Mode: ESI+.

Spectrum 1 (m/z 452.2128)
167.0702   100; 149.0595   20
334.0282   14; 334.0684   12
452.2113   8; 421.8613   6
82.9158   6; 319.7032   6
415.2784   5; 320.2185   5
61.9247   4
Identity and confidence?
Formula candidates: C19H34NO11+ (score 0.43, explains 47%). Eluted at 3.7 min.

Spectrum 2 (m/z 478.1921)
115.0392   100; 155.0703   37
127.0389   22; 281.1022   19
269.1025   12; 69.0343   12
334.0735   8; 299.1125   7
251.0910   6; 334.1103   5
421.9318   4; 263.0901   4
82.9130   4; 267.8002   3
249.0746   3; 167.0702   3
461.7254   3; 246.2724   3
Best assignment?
Formula candidates: C20H32NO12+ (score 0.83, explains 68%). Top candidate: [M+NH4]+ of C20H28O12. If C20H32NO12+: main product ions: 299.1125 C14H19O7+, 281.1022 C14H17O6+, 269.1025 C13H17O6+, 251.0910 C13H15O5+, 155.0703 C8H11O3+, 127.0389 C6H7O3+, 115.0392 C5H7O3+, 69.0343 C4H5O+. Eluted at 3.5 min.

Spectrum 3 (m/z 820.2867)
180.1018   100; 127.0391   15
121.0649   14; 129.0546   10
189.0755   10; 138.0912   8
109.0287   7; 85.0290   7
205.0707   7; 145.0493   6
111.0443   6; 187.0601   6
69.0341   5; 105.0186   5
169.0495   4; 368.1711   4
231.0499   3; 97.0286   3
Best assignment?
Ion formula probably C35H50NO21+. (p = 0.86). Eluted at 4.7 min.
Annotated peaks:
- 69.0341: C4H5O+
- 85.0290: C4H5O2+
- 105.0186: C3H5O4+
- 109.0287: C6H5O2+
- 111.0443: C6H7O2+
- 121.0649: C8H9O+
- 127.0391: C6H7O3+
- 129.0546: C6H9O3+
- 138.0912: C8H12NO+
- 145.0493: C6H9O4+
- 169.0495: C8H9O4+
- 180.1018: C10H14NO2+
- 187.0601: C8H11O5+
- 189.0755: C8H13O5+
- 205.0707: C8H13O6+
- 368.1711: C18H26NO7+

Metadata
Organism or sample type: Teucrium scorodonia
MS platform: Orbitrap Fusion
Material: flower
Setting: botanical garden, adult live plants
Data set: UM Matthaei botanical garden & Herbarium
